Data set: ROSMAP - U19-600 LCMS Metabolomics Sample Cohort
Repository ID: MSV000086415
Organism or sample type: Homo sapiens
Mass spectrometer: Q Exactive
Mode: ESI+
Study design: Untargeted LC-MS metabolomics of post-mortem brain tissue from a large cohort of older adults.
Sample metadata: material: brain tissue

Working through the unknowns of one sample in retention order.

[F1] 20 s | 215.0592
137.0455/1.000 C5H5N4O+ (loss of C2H6OS)
169.0604/0.883
70.0657/0.688 C4H8N+
86.0968/0.667
166.0971/0.646
198.0579/0.643 C7H10N4OS+•
72.0813/0.460 C4H10N+
125.0707/0.414 C6H9N2O+ (loss of CH2N2OS)
152.0703/0.363 C6H8N4O+•
84.9601/0.280
116.0707/0.263 C5H10NO2+ (loss of C2HN3S)
112.0218/0.231 C5H6NS+
172.9523/0.226
71.0690/0.223
84.0449/0.199 C4H6NO+
129.1023/0.196
170.0635/0.165
112.0760/0.163 C6H10NO+
127.0864/0.162 C6H11N2O+ (loss of CN2OS)
173.1285/0.145
130.0497/0.145
128.9508/0.136
173.0913/0.128
110.0239/0.120 C5H4NO2+
84.0813/0.086 C5H10N+
102.9707/0.082
138.1020/0.076
198.1236/0.075
74.0064/0.075 C2H4NS+
60.0451/0.074 C2H6NO+
152.0527/0.073
110.0719/0.073 C5H8N3+
141.0656/0.071 C6H9N2O2+ (loss of CH2N2S)
169.1332/0.070
87.0444/0.070 C4H7O2+
138.0491/0.068
Interpretation: Best ion formula, uncertain: C7H11N4O2S+.

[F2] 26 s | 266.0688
102.0552/1.000 C4H8NO2+
162.0759/0.844 C6H12NO4+
86.0968/0.698 C5H12N+
266.0685/0.643 C9H16NO6S+ precursor
120.0807/0.608 C8H10N+
220.0630/0.572 C8H14NO4S+ (loss of CH2O2)
206.0475/0.558 C7H12NO4S+ (loss of C2H4O2)
56.0501/0.339 C3H6N+
84.0812/0.272 C5H10N+
177.0547/0.254
88.0395/0.247 C3H6NO2+
258.8805/0.200
129.1024/0.185
147.0011/0.162
84.0447/0.152 C4H6NO+
65.9715/0.134
Interpretation: Ion C9H16NO6S+, likely [M+H]+ of C9H15NO6S; structure open.

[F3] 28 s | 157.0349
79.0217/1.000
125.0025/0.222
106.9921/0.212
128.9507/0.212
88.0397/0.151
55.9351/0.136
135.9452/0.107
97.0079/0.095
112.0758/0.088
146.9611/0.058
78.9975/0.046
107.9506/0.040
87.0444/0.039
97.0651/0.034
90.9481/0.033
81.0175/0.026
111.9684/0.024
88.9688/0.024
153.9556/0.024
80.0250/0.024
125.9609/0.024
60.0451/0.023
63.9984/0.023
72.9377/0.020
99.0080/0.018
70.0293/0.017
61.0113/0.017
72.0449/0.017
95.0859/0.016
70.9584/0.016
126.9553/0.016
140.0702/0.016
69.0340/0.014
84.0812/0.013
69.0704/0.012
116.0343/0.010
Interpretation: Best ion formula, uncertain: C4H13O2S2+. Much of the strong signal is not assigned to this ion.

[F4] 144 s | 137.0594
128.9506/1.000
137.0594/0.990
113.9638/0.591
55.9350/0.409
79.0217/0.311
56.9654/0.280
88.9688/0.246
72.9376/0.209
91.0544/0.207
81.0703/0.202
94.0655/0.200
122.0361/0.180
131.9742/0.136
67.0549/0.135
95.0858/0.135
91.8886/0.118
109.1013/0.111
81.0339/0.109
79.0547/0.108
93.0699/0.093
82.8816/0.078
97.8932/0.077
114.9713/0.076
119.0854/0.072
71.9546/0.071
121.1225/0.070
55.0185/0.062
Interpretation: Ion C8H9O2+, likely [M+H]+ of C8H8O2; structure open. Much of the strong signal is not assigned to this ion.

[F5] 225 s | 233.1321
233.1319/1.000 C18H17+ precursor
91.0546/0.554 C7H7+
105.0702/0.274 C8H9+
117.0699/0.268 C9H9+
164.9297/0.254
164.9201/0.136
191.0851/0.135 C15H11+ (loss of C3H6)
218.1086/0.113 C17H14+•
205.1007/0.101 C16H13+ (loss of C2H4)
193.9296/0.077
155.0852/0.066 C12H11+ (loss of C6H6)
92.0578/0.046
54.9465/0.045
219.1112/0.044
192.9399/0.044
119.0691/0.043
211.9398/0.042
113.9637/0.036
185.8728/0.036
98.8871/0.035
52.9457/0.028
Interpretation: Best ion formula, uncertain: C18H17+. Another ion of the same compound would help confirm this.

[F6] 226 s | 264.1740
264.1740/1.000 C19H22N+ precursor
233.1319/0.931 C18H17+ (loss of CH5N)
91.0546/0.749 C7H7+ benzyl/tropylium
105.0700/0.602 C8H9+
117.0699/0.500 C9H9+
191.0852/0.229 C15H11+ (loss of C4H11N)
234.1353/0.186
155.0852/0.178 C12H11+
70.0657/0.136 C4H8N+
218.1084/0.125 C17H14+•
205.1010/0.104 C16H13+ from *C=C1c2ccccc2CCc2ccccc21
106.0734/0.064
92.0580/0.060
129.0697/0.054 C10H9+
128.9534/0.053
118.0731/0.046
179.0856/0.044 C14H11+ (loss of C5H11N)
178.0773/0.038
127.1116/0.036
192.0885/0.036
204.0928/0.033
155.1063/0.030
207.1164/0.024
141.0697/0.022
206.1042/0.021
115.0540/0.020
219.1121/0.019
193.1008/0.018
133.1007/0.014
235.1382/0.014
156.0885/0.013
179.1069/0.012
71.0496/0.012
81.0702/0.012
80.9480/0.011
203.0850/0.011
Interpretation: Likely Nortriptyline, CNCCC=C1c2ccccc2CCc2ccccc21 (C19H21N, [M+H]+).
Ranked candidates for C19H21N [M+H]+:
- Nortriptyline, CNCCC=C1c2ccccc2CCc2ccccc21 0.74
- none of these 0.26

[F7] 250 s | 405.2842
277.2156/1.000 C18H29O2+
369.2632/0.335 C21H37O5+ (loss of 2 H2O)
165.1274/0.288 C11H17O+
147.1168/0.230 C11H15+
85.1017/0.221 C6H13+
295.2267/0.188 C18H31O3+
95.0859/0.187 C7H11+
81.0704/0.175 C6H9+
351.2526/0.169 C21H35O4+ (loss of 3 H2O)
139.1116/0.167 C9H15O+
387.2749/0.163 C21H39O6+ (loss of H2O)
121.1013/0.161 C9H13+
113.0963/0.152 C7H13O+
278.2185/0.143
74.0970/0.142
67.0550/0.135 C5H7+
107.0857/0.132 C8H11+
183.1379/0.131 C11H19O2+
259.1537/0.105 C13H23O5+
93.0704/0.091 C7H9+
71.0861/0.085 C5H11+
370.2664/0.084
57.0342/0.075 C3H5O+
193.1221/0.074 C12H17O2+
95.0497/0.074 C6H7O+
197.1106/0.072
137.1325/0.072 C10H17+
241.1433/0.072
125.0960/0.071 C8H13O+
99.8566/0.070
177.0382/0.070
105.0702/0.067 C8H9+
175.1117/0.065 C12H15O+
158.9993/0.064
97.1015/0.062 C7H13+
91.1217/0.058
Interpretation: A weak lead: MG 18:1;O3, C21H40O7, [M+H]+.

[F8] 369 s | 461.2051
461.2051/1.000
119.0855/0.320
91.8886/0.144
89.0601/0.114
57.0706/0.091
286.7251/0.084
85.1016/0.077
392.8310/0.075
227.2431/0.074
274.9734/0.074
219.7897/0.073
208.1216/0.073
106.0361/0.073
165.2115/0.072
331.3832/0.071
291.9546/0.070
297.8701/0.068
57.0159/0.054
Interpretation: The ion is C20H39KO7P+. Another ion of the same compound would help confirm this.

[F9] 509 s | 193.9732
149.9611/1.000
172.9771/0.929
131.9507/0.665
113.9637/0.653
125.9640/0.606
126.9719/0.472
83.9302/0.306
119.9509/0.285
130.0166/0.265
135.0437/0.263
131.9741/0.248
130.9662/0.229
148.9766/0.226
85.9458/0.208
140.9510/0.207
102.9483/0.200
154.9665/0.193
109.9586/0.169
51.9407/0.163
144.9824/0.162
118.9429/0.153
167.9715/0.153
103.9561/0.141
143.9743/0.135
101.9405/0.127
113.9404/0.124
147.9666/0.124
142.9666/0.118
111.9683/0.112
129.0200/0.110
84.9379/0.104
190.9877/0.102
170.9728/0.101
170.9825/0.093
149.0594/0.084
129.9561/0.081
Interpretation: Reads as inorganic or metal-containing ion.
